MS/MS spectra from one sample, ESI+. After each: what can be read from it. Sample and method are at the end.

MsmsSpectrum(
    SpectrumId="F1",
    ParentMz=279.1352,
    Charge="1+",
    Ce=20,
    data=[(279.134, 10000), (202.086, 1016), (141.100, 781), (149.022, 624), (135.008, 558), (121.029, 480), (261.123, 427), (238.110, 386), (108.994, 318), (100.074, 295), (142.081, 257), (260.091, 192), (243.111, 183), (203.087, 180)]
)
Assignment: Neutral losses: H2O to 261.123. It comes off at 11.0 min.

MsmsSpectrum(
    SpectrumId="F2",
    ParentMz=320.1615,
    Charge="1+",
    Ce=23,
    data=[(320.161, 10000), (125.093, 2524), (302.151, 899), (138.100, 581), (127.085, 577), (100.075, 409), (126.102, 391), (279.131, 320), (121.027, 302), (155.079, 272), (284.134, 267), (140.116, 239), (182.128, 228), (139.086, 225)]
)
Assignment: Neutral losses: H2O to 302.151. Small ions: 126.102 C6H12N3+, 100.075 C5H10NO+. It comes off at 11.0 min.

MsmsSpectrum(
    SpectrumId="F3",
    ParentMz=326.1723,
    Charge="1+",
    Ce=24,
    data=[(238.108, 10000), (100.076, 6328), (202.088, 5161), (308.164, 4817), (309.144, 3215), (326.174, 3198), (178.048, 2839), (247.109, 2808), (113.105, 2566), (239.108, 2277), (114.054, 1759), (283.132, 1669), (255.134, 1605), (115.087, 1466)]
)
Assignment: Small ions: 114.054 C5H8NO2+. It comes off at 11.0 min.

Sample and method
Organism: Homo sapiens
Mass spectrometer: Agilent 6550 QTOF
Method: HILIC positive mode
Material: follicular fluid
Sample: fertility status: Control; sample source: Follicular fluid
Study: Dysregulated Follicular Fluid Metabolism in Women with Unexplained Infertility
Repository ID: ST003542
